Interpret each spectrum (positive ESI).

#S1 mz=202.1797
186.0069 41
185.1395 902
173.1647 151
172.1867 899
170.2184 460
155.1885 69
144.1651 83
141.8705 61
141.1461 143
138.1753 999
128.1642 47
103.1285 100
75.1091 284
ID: Composition C11H24NO2+; not identified further. Some main peaks are unassigned, so the spectrum may be mixed. Elutes at 3.8 min.

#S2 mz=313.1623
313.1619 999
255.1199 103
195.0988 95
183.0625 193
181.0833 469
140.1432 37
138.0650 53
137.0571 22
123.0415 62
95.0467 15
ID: C14H26NaO6+; most likely C14H26O6 as [M+Na]+. No structure assigned. Elutes at 4.0 min.
Peak formulas, by exact mass: 123.0415 = C5H8NaO2+ | 137.0571 = C6H10NaO2+ | 181.0833 = C8H14NaO3+ | 183.0625 = C7H12NaO4+ | 195.0988 = C9H16NaO3+ | 255.1199 = C11H20NaO5+ loss of C3H6O | 313.1619 = C14H26NaO6+ precursor

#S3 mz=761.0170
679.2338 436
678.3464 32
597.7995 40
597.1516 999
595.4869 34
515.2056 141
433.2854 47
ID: Probably not a sample metabolite as such: salt cluster ion, C18H27O18Na10+. A better scan would help confirm this. Elutes at 3.3 min.

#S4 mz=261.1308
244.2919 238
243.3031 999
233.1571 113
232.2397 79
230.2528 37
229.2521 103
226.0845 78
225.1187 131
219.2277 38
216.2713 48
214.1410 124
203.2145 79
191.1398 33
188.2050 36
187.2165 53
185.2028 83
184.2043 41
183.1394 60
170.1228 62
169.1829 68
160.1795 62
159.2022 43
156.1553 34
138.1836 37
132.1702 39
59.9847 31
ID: Tentative composition C10H22NaO6+. Another ion of the same compound would help confirm this. Some main peaks are unassigned, so the spectrum may be mixed. Elutes at 3.9 min.

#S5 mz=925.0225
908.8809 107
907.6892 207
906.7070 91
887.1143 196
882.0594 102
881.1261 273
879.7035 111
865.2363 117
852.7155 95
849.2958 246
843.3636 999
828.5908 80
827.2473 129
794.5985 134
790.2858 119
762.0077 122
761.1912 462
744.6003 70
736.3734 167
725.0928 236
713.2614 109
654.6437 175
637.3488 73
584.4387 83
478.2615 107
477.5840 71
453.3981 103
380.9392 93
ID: Probably not a sample metabolite as such: salt cluster ion, C22H33O22Na12+. A better scan would help confirm this. Elutes at 3.4 min.

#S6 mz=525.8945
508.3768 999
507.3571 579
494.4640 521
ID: Likely inorganic or metal-containing ion. A better scan would help confirm this. Elutes at 3.5 min.

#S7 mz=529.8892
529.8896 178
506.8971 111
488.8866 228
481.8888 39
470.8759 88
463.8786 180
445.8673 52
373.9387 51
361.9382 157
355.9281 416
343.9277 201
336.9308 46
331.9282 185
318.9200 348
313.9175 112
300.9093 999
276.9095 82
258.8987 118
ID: Likely inorganic or metal-containing ion. Elutes at 3.4 min.

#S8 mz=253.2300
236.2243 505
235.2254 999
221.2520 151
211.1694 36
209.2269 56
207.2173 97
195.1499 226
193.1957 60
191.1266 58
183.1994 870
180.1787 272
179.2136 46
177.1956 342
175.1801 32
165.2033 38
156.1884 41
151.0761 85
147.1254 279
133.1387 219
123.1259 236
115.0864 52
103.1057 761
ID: Not annotated. Elutes at 3.9 min.

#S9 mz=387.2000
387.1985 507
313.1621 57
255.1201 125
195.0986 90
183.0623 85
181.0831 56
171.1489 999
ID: Tentative composition C17H32NaO8+. A better scan would help confirm this. Some main peaks are unassigned, so the spectrum may be mixed. Elutes at 3.4 min.

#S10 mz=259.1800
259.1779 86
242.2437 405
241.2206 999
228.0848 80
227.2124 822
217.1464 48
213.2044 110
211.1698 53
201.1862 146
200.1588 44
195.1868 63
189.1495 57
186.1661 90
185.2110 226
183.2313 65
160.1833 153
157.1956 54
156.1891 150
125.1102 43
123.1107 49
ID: Tentative composition C16H23N2O+. A better scan would help confirm this. Some main peaks are unassigned, so the spectrum may be mixed. Elutes at 4.0 min.

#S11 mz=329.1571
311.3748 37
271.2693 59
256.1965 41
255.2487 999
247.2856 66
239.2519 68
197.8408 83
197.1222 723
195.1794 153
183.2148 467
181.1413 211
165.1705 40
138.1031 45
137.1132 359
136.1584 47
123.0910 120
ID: Tentative composition C14H26NaO7+. A better scan would help confirm this. Some main peaks are unassigned, so the spectrum may be mixed. Elutes at 3.3 min.

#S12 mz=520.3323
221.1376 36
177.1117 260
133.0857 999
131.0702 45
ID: [M+NH4]+ of C22H46O12, probably undecaethylene glycol, OCCOCCOCCOCCOCCOCCOCCOCCOCCOCCOCCO. Class: Organooxygen compounds. Elutes at 3.9 min.
Peak formulas, by exact mass: 131.0702 = C6H11O3+ | 133.0857 = C6H13O3+ (piece *CCOCCOCCO) | 177.1117 = C8H17O4+ (piece *CCOCCOCCOCCO)
Structure candidates for C22H46O12 [M+NH4]+, most likely first: undecaethylene glycol, OCCOCCOCCOCCOCCOCCOCCOCCOCCOCCOCCO, p=0.87 | none of these, p=0.13

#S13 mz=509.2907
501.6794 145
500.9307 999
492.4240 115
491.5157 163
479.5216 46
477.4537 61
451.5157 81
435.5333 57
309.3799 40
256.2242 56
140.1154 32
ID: Composition C22H46NaO11+; not identified further. Another ion of the same compound would help confirm this. Elutes at 4.0 min.

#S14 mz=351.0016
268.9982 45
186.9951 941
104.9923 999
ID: Probably not a sample metabolite as such: salt cluster ion, C8H12O8Na5+. Elutes at 3.3 min.

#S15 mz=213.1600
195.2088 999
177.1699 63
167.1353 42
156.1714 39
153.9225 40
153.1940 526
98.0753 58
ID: Tentative composition C11H21N2O2+. A better scan would help confirm this. Some main peaks are unassigned, so the spectrum may be mixed. Elutes at 4.0 min.

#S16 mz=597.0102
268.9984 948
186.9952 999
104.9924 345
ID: Probably not a sample metabolite as such: salt cluster ion, C14H21O14Na8+. Elutes at 3.3 min.

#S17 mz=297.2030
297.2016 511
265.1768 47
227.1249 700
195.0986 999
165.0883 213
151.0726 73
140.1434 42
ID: No confident match or formula. Elutes at 3.8 min.

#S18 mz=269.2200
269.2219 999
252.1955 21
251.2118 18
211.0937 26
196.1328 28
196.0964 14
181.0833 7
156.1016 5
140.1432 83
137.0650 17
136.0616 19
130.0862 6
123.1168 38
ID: C15H29N2O2+; most likely C15H28N2O2 as [M+H]+. No structure assigned. Elutes at 3.9 min.
Peak formulas, by exact mass: 123.1168 = C9H15+ | 130.0862 = C6H12NO2+ | 140.1432 = C9H18N+ | 156.1016 = C8H14NO2+ | 196.1328 = C11H18NO2+ loss of C4H11N | 251.2118 = C15H27N2O+ loss of H2O | 252.1955 = C15H26NO2+ loss of NH3 | 269.2219 = C15H29N2O2+ precursor

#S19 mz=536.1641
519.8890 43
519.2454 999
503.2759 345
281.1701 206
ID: Likely siloxane background ion. A better scan would help confirm this. Elutes at 3.7 min.

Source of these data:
Species: Homo sapiens
MS platform: LTQ Orbitrap Velos
Time: 24 h
Treatment: mock infection
Method: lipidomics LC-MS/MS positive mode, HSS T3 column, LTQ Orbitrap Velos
Material: primary human airway epithelial cells
Project: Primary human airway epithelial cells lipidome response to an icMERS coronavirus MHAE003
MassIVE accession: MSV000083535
